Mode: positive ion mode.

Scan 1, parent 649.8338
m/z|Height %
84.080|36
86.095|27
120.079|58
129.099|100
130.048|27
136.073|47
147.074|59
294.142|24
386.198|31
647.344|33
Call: Low-mass fragments fit 86.095 C5H12N+, 84.080 C5H10N+. Formula: undetermined. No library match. Retention 3.9 min.

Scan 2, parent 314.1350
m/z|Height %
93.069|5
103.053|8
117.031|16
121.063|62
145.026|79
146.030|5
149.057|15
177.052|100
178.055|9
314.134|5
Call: Tentative formulas, best first: C14H24N3OS2+ 0.14. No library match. Retention 3.9 min.

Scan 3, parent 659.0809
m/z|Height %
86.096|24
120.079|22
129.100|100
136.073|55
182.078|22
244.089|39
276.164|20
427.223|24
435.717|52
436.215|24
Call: Low-mass fragments fit 86.096 C5H12N+. Formula: undetermined. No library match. Retention 3.9 min.

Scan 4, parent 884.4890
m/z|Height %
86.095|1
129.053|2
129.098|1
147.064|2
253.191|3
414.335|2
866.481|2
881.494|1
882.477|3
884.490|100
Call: Neutral losses: H2O to 866.481. Formula: undetermined. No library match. Retention 3.9 min.

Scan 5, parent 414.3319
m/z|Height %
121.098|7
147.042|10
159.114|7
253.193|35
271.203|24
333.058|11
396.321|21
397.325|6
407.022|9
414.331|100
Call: Neutral losses: H2O to 396.321. Tentative formulas, best first: C22H44N3O4+ 0.62. The first would be C22H43N3O4 as [M+H]+. If C22H44N3O4+: fragments: 396.321 C22H42N3O3+, 271.203 C19H27O+, 253.193 C19H25+. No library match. Retention 3.9 min.

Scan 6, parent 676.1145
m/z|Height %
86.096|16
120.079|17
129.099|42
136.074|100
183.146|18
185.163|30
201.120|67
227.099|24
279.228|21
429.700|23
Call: Low-mass fragments fit 86.096 C5H12N+. Formula: undetermined. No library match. Retention 4.0 min.

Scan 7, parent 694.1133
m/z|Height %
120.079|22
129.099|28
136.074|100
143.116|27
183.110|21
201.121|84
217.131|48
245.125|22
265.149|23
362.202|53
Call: Formula: undetermined. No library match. Retention 4.0 min.

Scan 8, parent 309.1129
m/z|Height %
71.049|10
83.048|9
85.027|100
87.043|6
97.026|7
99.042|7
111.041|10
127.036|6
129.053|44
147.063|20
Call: Ion formula probably C19H17O4+. May be an in-source fragment. (p = 0.65). Retention 4.0 min.
Fragment ions: 71.049 = C4H7O+; 83.048 = C5H7O+; 85.027 = C4H5O2+; 87.043 = C4H7O2+

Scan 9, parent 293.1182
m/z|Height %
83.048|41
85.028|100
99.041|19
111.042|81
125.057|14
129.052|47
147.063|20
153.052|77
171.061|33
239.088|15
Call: Low-mass fragments fit 85.028 C4H5O2+. Formula: undetermined. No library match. Retention 4.1 min.

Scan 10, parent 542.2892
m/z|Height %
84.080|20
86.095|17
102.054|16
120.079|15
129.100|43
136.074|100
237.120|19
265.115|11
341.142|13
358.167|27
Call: Low-mass fragments fit 102.054 C4H8NO2+, 86.095 C5H12N+, 84.080 C5H10N+. Formula: undetermined. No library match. Retention 4.1 min.

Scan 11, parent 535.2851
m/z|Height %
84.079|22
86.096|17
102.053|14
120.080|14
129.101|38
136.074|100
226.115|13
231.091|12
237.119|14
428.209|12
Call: Low-mass fragments fit 86.096 C5H12N+, 84.079 C5H10N+. Formula: undetermined. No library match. Retention 4.1 min.

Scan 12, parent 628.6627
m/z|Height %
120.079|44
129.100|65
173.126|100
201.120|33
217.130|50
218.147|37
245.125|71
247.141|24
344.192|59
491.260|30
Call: Formula: undetermined. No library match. Retention 4.2 min.

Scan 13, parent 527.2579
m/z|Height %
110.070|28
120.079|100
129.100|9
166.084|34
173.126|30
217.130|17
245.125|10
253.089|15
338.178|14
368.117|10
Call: Formula: undetermined. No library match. Retention 4.2 min.

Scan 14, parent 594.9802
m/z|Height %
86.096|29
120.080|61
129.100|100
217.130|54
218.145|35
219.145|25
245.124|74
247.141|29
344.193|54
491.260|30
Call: Low-mass fragments fit 86.096 C5H12N+. Formula: undetermined. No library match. Retention 4.2 min.

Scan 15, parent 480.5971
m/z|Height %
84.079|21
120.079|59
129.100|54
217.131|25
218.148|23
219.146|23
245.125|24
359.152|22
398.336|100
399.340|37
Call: Low-mass fragments fit 84.079 C5H10N+. Formula: undetermined. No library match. Retention 4.2 min.

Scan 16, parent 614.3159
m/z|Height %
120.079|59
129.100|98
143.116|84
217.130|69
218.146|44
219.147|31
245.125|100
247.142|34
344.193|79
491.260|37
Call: Formula: undetermined. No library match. Retention 4.2 min.

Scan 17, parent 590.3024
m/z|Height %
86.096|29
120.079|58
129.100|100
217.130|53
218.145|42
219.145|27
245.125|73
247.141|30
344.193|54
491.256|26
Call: Low-mass fragments fit 86.096 C5H12N+. Formula: undetermined. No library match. Retention 4.2 min.

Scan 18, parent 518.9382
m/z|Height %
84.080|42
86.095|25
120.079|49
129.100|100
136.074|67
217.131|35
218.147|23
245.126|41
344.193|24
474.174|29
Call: Low-mass fragments fit 86.095 C5H12N+, 84.080 C5H10N+. Formula: undetermined. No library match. Retention 4.3 min.

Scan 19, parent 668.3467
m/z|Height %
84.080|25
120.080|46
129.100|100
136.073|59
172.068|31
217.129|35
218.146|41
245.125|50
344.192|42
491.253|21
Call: Low-mass fragments fit 84.080 C5H10N+. Formula: undetermined. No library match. Retention 4.3 min.

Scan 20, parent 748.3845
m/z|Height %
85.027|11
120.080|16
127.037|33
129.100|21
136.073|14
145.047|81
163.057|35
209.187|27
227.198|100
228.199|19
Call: Formula: undetermined. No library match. Retention 4.3 min.

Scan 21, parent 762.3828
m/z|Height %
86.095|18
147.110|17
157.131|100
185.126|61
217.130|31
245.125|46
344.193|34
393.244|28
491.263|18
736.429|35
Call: Low-mass fragments fit 86.095 C5H12N+. Formula: undetermined. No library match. Retention 4.3 min.

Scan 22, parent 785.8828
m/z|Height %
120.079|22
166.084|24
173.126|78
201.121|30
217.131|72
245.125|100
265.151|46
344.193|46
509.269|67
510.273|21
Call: Formula: undetermined. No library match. Retention 4.3 min.

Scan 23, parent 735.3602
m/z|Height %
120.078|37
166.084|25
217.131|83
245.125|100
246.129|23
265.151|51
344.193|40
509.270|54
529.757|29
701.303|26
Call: Formula: undetermined. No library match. Retention 4.4 min.

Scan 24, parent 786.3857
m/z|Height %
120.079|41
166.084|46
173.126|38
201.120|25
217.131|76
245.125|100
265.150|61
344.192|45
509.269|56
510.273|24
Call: Formula: undetermined. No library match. Retention 4.4 min.

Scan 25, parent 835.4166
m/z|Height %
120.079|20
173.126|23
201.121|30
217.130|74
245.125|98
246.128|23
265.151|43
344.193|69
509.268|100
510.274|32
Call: Formula: undetermined. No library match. Retention 4.4 min.

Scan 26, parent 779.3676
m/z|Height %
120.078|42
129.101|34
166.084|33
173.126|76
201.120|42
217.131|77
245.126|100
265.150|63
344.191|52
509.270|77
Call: Formula: undetermined. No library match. Retention 4.4 min.

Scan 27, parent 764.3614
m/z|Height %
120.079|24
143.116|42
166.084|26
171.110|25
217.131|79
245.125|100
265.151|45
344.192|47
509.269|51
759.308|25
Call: Formula: undetermined. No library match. Retention 4.4 min.

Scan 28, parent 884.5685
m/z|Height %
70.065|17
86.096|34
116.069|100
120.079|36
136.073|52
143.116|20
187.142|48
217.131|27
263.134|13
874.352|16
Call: Low-mass fragments fit 116.069 C5H10NO2+, 86.096 C5H12N+, 70.065 C4H8N+. Formula: undetermined. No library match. Retention 4.4 min.

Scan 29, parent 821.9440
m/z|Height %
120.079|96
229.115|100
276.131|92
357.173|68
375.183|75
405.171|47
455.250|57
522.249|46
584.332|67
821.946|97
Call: Formula: undetermined. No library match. Retention 4.5 min.

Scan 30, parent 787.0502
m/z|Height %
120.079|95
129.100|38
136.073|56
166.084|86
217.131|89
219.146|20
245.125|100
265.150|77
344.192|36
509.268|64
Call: Formula: undetermined. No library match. Retention 4.5 min.

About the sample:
Sample origin: Solanum tuberosum
MS platform: maXis
Preparation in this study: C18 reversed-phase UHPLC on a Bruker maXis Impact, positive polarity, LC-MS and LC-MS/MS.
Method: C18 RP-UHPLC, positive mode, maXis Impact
Data set: Food potato 2018
Accession: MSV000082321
